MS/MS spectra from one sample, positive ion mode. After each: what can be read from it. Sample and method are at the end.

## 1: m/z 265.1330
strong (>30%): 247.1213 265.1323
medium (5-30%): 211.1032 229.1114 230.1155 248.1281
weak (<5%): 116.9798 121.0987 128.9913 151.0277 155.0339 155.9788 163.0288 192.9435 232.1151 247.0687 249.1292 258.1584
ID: Ion formula probably C17H17N2O+. This scan alone may not settle the call. Observed at 6.1 min.

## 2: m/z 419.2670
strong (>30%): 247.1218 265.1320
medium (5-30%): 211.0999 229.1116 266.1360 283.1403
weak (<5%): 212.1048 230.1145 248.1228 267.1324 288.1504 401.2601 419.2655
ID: Ranked ion formulas (unconfirmed): C20H40N2O5P+, score 0.11. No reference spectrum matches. Observed at 6.1 min.

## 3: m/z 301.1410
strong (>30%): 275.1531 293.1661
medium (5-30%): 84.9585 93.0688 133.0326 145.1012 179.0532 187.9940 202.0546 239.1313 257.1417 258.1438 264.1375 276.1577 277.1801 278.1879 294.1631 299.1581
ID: Ion formula C16H22NaO4+; adduct and structure open. Another ion of the same compound would help confirm this. Much of the strong signal is not assigned to this ion. Observed at 6.9 min.

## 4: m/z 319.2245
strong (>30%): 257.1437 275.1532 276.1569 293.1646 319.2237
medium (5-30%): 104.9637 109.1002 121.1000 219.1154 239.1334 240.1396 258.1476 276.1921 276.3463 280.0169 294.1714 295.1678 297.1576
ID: Ion formula C18H32NaO3+; adduct and structure open. Another ion of the same compound would help confirm this. Much of the strong signal is not assigned to this ion. Observed at 7.0 min.

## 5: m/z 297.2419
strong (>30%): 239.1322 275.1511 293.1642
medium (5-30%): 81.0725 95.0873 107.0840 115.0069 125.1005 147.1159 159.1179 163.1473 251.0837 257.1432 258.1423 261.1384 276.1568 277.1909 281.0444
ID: Ion formula C18H33O3+; adduct and structure open. This scan alone may not settle the call. Much of the strong signal is not assigned to this ion. Observed at 7.0 min.

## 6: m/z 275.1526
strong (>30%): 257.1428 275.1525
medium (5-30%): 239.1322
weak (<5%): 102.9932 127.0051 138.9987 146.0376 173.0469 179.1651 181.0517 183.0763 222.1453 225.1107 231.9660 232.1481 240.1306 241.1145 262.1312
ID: Losses from the precursor: H2O to 257.1428, 2 H2O to 239.1322. Formula: undetermined. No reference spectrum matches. Observed at 7.0 min.

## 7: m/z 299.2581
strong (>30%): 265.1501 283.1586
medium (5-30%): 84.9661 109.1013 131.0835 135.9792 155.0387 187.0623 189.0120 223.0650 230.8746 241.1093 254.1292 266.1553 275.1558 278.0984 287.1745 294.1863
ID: Ion formula probably C18H35O3+. This scan alone may not settle the call. Much of the strong signal is not assigned to this ion. Observed at 7.3 min.

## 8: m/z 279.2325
strong (>30%): 81.0723 93.0707 [C7H9+] 95.0857 [C7H11+] 109.1017 [C8H13+]
medium (5-30%): 79.0559 91.0559 96.0884 107.0875 119.0870 121.1003 [C9H13+] 122.1065 123.1184 131.0867 133.1010 [C10H13+] 145.1015 [C11H13+] 147.1183 149.0213 159.1163
ID: Ion formula C18H31O2+; adduct and structure open. This scan alone may not settle the call. Observed at 7.7 min.

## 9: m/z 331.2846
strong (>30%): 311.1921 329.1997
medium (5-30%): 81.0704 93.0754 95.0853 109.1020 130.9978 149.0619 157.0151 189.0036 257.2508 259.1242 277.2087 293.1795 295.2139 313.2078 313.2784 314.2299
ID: Ion C19H39O4+, likely [M+H]+ of C19H38O4; structure open. Much of the strong signal is not assigned to this ion. Observed at 7.9 min.

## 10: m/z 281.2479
strong (>30%): 95.0870 105.0702 [C8H9+] 107.0862 [C8H11+] 109.1018 [C8H13+] 119.0854 [C9H11+] 121.1016 [C9H13+] 133.1009 [C10H13+] 147.1168 [C11H15+] 161.1322
medium (5-30%): 79.0567 91.0548 [C7H7+] 93.0706 [C7H9+] 96.0906 123.1178 [C9H15+] 137.1334 [C10H17+] 175.1489 189.1668 245.2268 [C18H29+ loss of 2 H2O]
ID: Ion formula C18H33O2+; adduct and structure open. Likely class: Fatty Acyls. Observed at 8.1 min.

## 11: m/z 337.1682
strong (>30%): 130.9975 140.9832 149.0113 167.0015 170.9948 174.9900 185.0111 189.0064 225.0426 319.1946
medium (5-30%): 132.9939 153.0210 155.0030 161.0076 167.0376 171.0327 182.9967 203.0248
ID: Likely metal adduct ion. This scan alone may not settle the call. Observed at 8.1 min.

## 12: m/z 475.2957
strong (>30%): 251.0471 [C12H12O4P+] 307.1106 [C16H20O4P+] 363.1728 [C20H28O4P+]
medium (5-30%): 133.9327 177.9987 185.0096 185.0332 192.9992 235.9825 252.0561 253.0526 281.1210 294.0216 308.1168 325.1249 364.1786 385.2414 419.2446
ID: Ion C28H44O4P+, likely [M+H]+ of C28H43O4P; structure open. Observed at 8.3 min.
Structure candidates for C28H43O4P [M+H]+, most likely first: bis(2,4-ditert-butylphenyl) hydrogen phosphate, CC(C)(C)c1ccc(OP(=O)(O)Oc2ccc(C(C)(C)C)cc2C(C)(C)C)c(C(C)(C)C)c1, p=0.52; not listed, p=0.48

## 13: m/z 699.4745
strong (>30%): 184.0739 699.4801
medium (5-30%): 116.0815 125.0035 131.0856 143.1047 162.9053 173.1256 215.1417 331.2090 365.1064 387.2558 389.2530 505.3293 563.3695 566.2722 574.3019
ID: By mass alone: 131.0856 C10H11+, 116.0815 C4H10N3O+. Formula: undetermined. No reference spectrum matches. Observed at 9.0 min.

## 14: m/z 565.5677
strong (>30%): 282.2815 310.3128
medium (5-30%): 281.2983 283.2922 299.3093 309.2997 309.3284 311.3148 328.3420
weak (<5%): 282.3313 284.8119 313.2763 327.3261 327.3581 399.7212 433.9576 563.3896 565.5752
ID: Ion formula C36H73N2O2+; adduct and structure open. This scan alone may not settle the call. Observed at 9.1 min.

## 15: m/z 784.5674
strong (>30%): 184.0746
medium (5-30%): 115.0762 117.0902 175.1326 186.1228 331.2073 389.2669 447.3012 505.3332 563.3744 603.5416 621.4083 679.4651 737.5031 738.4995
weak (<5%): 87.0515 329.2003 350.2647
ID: Ion formula probably C44H83NO6PS+. This scan alone may not settle the call. Observed at 9.6 min.

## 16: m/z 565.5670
strong (>30%): 282.2794 [C18H36NO+] 310.3110 [C20H40NO+]
medium (5-30%): 281.2961 [C18H37N2+] 283.2831 299.3088 309.3296 311.3124 327.3358 [C20H43N2O+] 328.3483
weak (<5%): 171.0327 223.0626 264.2741 279.9981 286.8386 361.1557 363.0925 366.1287 386.0435
ID: Ion formula probably C36H73N2O2+. This spectrum alone may not be enough to confirm it. Observed at 9.6 min.
Structure candidates for C36H72N2O2 [M+H]+, most likely first: N-[2-(hexadecanoylamino)ethyl]octadecanamide, CCCCCCCCCCCCCCCCCC(=O)NCCNC(=O)CCCCCCCCCCCCCCC, p=0.11; CCCCCCCCCCCCCCCC(=O)NCCN(CC)C(=O)CCCCCCCCCCCCCCC (in silico), p=0.05; not listed, p=0.84

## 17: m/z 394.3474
strong (>30%): 394.3483 [C28H44N+ precursor]
medium (5-30%): 134.0972 [C9H12N+] 322.2557 323.2624 [C23H33N+•]
weak (<5%): 93.0760 117.0724 125.0600 135.0979 151.0434 164.1032 169.9525 184.0656 232.0789 250.1506 252.1759 [C18H22N+] 313.2087 324.9611 355.2520
ID: Likely DODPA, CC(C)(C)CC(C)(C)c1ccc(Nc2ccc(C(C)(C)CC(C)(C)C)cc2)cc1 or a close isomer (C28H43N, [M+H]+). This scan alone may not settle the call. Observed at 9.9 min.
Structure candidates for C28H43N [M+H]+, most likely first: DODPA, CC(C)(C)CC(C)(C)c1ccc(Nc2ccc(C(C)(C)CC(C)(C)C)cc2)cc1, p=0.43; CCCCCC(C)(C)c1ccc(Nc2ccc(C(C)(C)CCCCC)cc2)cc1, p=0.12; CCC(C)(C)C(C)(C)c1ccc(Nc2ccc(C(C)(C)C(C)(C)CC)cc2)cc1, p=0.04; CCCC(C)C(C)(C)c1ccc(Nc2ccc(C(C)(C)C(C)CCC)cc2)cc1, p=0.03; not listed, p=0.38

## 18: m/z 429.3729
strong (>30%): 165.0914 [C10H13O2+]
medium (5-30%): 137.0953 [C9H13O+] 149.0971 163.1126 [C11H15O+] 164.0822 166.0941 177.0921 191.1070 [C12H15O2+] 201.1263 204.1161 205.1205 219.1396 429.3722 [C29H49O2+ precursor]
weak (<5%): 135.0819 175.1111 [C12H15O+] 187.1131 203.1124 233.1533 [C15H21O2+]
ID: Ion formula C29H49O2+; adduct and structure open. This scan alone may not settle the call. Observed at 10.5 min.

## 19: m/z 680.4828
strong (>30%): 495.2617 496.2688 551.3290 [C34H48O4P+] 552.3355 [C34H49O4P+•] 607.3954
medium (5-30%): 292.2308 384.1486 439.2101 440.2050 496.3763 532.3238 548.3545 553.3258 607.5239 608.3971 663.4528 [C42H64O4P+ loss of NH3] 664.4517 [C41H63NO4P+ loss of CH4] 666.4779
ID: Likely Tris(2,4-di-tert-butylphenyl)phosphate, CC(C)(C)c1ccc(OP(=O)(Oc2ccc(C(C)(C)C)cc2C(C)(C)C)Oc2ccc(C(C)(C)C)cc2C(C)(C)C)c(C(C)(C)C)c1 (C42H63O4P, [M+NH4]+). Likely class: Organic phosphoric acids and derivatives. Observed at 11.1 min.
Structure candidates for C42H63O4P [M+NH4]+, most likely first: Tris(2,4-di-tert-butylphenyl)phosphate, CC(C)(C)c1ccc(OP(=O)(Oc2ccc(C(C)(C)C)cc2C(C)(C)C)Oc2ccc(C(C)(C)C)cc2C(C)(C)C)c(C(C)(C)C)c1, p=0.79; not listed, p=0.21

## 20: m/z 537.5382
strong (>30%): 282.2798 [C18H36NO+]
medium (5-30%): 281.2948 [C18H37N2+] 283.2829 299.3035
weak (<5%): 95.0825 133.9757 175.0165 177.1138 216.8812 225.0442 229.0749 241.2094 255.0361 256.0721 271.2753 284.2845 300.3139 466.4068
ID: Tentatively N-[2-(hexadecanoylamino)ethyl]hexadecanamide, CCCCCCCCCCCCCCCC(=O)NCCNC(=O)CCCCCCCCCCCCCCC or a related isomer (C34H68N2O2, [M+H]+). This scan alone may not settle the call. Observed at 11.2 min.
Structure candidates for C34H68N2O2 [M+H]+, most likely first: N-[2-(hexadecanoylamino)ethyl]hexadecanamide, CCCCCCCCCCCCCCCC(=O)NCCNC(=O)CCCCCCCCCCCCCCC, p=0.61; not listed, p=0.39

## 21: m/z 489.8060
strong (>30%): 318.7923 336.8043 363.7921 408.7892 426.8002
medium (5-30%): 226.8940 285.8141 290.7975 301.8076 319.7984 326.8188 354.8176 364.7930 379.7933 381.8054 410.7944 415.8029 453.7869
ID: Likely inorganic or metal-containing ion. Observed at 12.0 min.

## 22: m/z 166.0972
strong (>30%): 124.0865 [C6H10N3+ loss of C2H2O]
medium (5-30%): 82.0650 [C5H8N+ loss of C3H4N2O] 83.0603 [C4H7N2+ loss of C4H5NO] 123.0913 [C7H11N2+ loss of HNCO] 125.0896 147.0658
weak (<5%): 95.0338 96.0797 107.0631 122.0812 127.0545 136.0975 148.0575 148.1076 150.0578 164.1152
ID: Ion C8H12N3O+, likely [M+H]+ of C8H11N3O; structure open. Observed at 12.1 min.
Structure candidates for C8H11N3O [M+H]+, most likely first: CC(=O)Nc1nc(N)ccc1C (in silico), p=0.08; CC(=O)Nc1cc(C)cc(N)n1 (in silico), p=0.04; CC(=O)Nc1ccc(C)c(N)n1 (in silico), p=0.04; not listed, p=0.84

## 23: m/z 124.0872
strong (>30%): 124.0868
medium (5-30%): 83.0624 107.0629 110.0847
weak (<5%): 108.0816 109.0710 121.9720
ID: Ion formula probably C6H10N3+. Observed at 12.2 min.

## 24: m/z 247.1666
strong (>30%): 124.0870 [C6H10N3+] 148.0864 [C8H10N3+ loss of C4H9N3]
medium (5-30%): 107.0601 [C6H7N2+] 125.0888 149.0886 165.1148
weak (<5%): 98.0586 123.0936 132.0792 150.9549 159.0950 160.1115 164.1193 175.1098 176.1384 187.1076 189.1145 192.1267
ID: Ion formula probably C12H19N6+. Observed at 12.2 min.

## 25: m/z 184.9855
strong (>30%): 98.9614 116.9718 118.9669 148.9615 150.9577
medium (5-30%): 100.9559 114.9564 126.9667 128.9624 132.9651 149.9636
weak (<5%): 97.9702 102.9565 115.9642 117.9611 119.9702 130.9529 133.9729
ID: Likely inorganic or metal-containing ion. Observed at 12.2 min.

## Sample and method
Organism or sample type: Homo sapiens
Instrument: maXis
Method: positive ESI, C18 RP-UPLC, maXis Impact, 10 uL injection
Extract: methanol-water (4:1)
Material: breast milk
Clinical group: healthy
Accession: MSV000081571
